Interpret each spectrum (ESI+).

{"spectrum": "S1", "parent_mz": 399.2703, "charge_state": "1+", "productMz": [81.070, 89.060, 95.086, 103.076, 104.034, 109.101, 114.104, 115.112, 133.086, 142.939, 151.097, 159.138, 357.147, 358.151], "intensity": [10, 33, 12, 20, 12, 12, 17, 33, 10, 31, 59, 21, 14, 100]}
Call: Best ion formula, uncertain: C17H39N2O8+. Another ion of the same compound would help confirm this. (p = 0.75). RT 10.2 min.
Annotated peaks: 81.070: C6H9+; 89.060: C4H9O2+; 95.086: C7H11+; 103.076: C5H11O2+; 104.034: C3H6NO3+; 109.101: C8H13+; 115.112: C7H15O+; 133.086: C6H13O3+; 151.097: C6H15O4+; 159.138: C9H19O2+

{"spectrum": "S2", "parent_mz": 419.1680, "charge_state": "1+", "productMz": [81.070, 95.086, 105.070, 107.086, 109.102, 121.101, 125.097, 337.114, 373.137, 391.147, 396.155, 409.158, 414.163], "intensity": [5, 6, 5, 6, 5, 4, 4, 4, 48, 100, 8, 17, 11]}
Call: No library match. Formula: undetermined. Small ions: 107.086 C8H11+, 105.070 C8H9+, 95.086 C7H11+, 81.070 C6H9+. RT 9.8 min.

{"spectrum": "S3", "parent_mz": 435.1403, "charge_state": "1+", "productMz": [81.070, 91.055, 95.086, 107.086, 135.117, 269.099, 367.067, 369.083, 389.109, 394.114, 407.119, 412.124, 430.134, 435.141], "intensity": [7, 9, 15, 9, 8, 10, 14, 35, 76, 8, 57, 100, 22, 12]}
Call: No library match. Formula: undetermined. Small ions: 135.117 C10H15+, 107.086 C8H11+, 95.086 C7H11+, 91.055 C7H7+, 81.070 C6H9+. RT 9.8 min.

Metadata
Source given for the study: environmental samples
Acquired on: Q Exactive
Preparation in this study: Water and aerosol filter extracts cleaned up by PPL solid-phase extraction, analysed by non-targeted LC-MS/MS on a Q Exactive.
Material: aerosol filter extract
Project: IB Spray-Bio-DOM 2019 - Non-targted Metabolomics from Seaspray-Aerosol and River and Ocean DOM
